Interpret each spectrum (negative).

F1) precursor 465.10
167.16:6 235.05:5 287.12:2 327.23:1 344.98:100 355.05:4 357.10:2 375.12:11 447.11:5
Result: Ion formula probably C21H21O12-. This scan alone may not settle the call. tR 18.3 min. CE 35.

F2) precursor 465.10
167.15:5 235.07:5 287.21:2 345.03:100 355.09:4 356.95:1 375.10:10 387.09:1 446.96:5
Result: Ion formula probably C21H21O12-. This scan alone may not settle the call. tR 18.4 min. CE 35.

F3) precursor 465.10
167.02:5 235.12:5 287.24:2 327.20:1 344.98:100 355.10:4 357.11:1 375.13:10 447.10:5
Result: Ion formula probably C21H21O12-. This scan alone may not settle the call. tR 18.5 min. CE 35.

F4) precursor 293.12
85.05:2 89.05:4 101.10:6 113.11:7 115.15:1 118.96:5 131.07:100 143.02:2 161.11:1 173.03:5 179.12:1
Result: Ion formula C12H21O8-; adduct and structure open. This scan alone may not settle the call. tR 17.9 min. CE 35.

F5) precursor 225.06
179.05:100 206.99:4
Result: Ion formula probably C7H13O8-. This scan alone may not settle the call. tR 18.1 min. CE 35.

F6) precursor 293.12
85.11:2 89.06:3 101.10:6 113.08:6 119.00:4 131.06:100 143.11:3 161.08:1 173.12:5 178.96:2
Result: Ion formula C12H21O8-; adduct and structure open. This scan alone may not settle the call. tR 18.0 min. CE 35.

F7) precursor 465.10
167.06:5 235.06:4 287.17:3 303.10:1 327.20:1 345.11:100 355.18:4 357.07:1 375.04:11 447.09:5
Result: Ion formula probably C21H21O12-. This scan alone may not settle the call. tR 18.3 min. CE 35.

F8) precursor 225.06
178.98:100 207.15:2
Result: Ion formula probably C7H13O8-. This scan alone may not settle the call. tR 18.2 min. CE 35.

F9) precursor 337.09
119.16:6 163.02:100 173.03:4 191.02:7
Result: Ion formula C16H17O8-; adduct and structure open. This scan alone may not settle the call. tR 18.4 min. CE 35.

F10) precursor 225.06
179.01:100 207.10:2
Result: Ion formula probably C7H13O8-. This scan alone may not settle the call. tR 18.0 min. CE 35.

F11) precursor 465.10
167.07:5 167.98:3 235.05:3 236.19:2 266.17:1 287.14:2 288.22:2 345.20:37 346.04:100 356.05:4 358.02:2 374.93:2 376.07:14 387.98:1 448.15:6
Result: Ion formula probably C21H21O12-. This scan alone may not settle the call. tR 18.4 min. CE 35.

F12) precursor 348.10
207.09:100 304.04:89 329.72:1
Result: [M-H]- of C16H19N3O4S; a weak lead is Ampicillin, CC1(C)SC2C(NC(=O)C(N)c3ccccc3)C(=O)N2C1C(=O)O or something close to it. This scan alone may not settle the call. tR 17.9 min. CE 35.
Possible structures for C16H19N3O4S [M-H]- (probability): Ampicillin, CC1(C)SC2C(NC(=O)C(N)c3ccccc3)C(=O)N2C1C(=O)O, p=0.54; Penicillin T, CC1(C)SC2C(NC(=O)Cc3ccc(N)cc3)C(=O)N2C1C(=O)O, p=0.04; none of these, p=0.42

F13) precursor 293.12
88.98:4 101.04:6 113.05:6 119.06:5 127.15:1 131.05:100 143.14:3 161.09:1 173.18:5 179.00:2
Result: Ion formula C12H21O8-; adduct and structure open. This scan alone may not settle the call. tR 18.0 min. CE 35.

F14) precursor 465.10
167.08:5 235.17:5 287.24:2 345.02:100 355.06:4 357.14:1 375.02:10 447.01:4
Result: [M-H]- of C21H22O12; best candidate, uncertain: O=C1c2c(cc(O)c(C3OC(CO)C(O)C(O)C3O)c2O)OC(c2ccc(O)c(O)c2)C1O. This scan alone may not settle the call. tR 18.3 min. CE 35.
Possible structures for C21H22O12 [M-H]- (probability): O=C1c2c(cc(O)c(C3OC(CO)C(O)C(O)C3O)c2O)OC(c2ccc(O)c(O)c2)C1O, p=0.57; none of these, p=0.43

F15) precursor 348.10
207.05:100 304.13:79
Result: [M-H]- of C16H19N3O4S; a weak lead is Ampicillin, CC1(C)SC2C(NC(=O)C(N)c3ccccc3)C(=O)N2C1C(=O)O or something close to it. This scan alone may not settle the call. tR 18.0 min. CE 35.
Possible structures for C16H19N3O4S [M-H]- (probability): Ampicillin, CC1(C)SC2C(NC(=O)C(N)c3ccccc3)C(=O)N2C1C(=O)O, p=0.54; Penicillin T, CC1(C)SC2C(NC(=O)Cc3ccc(N)cc3)C(=O)N2C1C(=O)O, p=0.04; none of these, p=0.42

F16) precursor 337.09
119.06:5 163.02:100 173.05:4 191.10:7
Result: [M-H]- of C16H18O8; a weak lead is O=C(C=Cc1ccc(O)cc1)OC1CC(O)(C(=O)O)CC(O)C1O or something close to it. This scan alone may not settle the call. tR 18.5 min. CE 35.
Possible structures for C16H18O8 [M-H]- (probability): O=C(C=Cc1ccc(O)cc1)OC1CC(O)(C(=O)O)CC(O)C1O, p=0.29; none of these, p=0.71

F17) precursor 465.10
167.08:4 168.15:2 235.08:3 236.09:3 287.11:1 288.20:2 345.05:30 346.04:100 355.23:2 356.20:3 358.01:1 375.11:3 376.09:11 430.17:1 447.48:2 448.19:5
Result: Ion formula probably C21H21O12-. This scan alone may not settle the call. tR 18.4 min. CE 35.

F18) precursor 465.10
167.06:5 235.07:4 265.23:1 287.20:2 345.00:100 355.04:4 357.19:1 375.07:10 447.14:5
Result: Ion formula probably C21H21O12-. This scan alone may not settle the call. tR 18.4 min. CE 35.

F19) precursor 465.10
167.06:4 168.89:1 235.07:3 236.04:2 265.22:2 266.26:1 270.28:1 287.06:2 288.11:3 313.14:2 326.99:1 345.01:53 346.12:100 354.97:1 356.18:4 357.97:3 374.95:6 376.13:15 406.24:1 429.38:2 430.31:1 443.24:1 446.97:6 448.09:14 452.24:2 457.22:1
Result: Ion formula probably C21H21O12-. This scan alone may not settle the call. tR 18.4 min. CE 35.

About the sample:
Listed for the study as a whole: Jatropha curcas, blank sample
Mass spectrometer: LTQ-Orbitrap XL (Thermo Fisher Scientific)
Sample metadata: tissue: fruit; organism: Jatropha curcas; isolate: KDRI2022_SE15_JC0001
Dataset: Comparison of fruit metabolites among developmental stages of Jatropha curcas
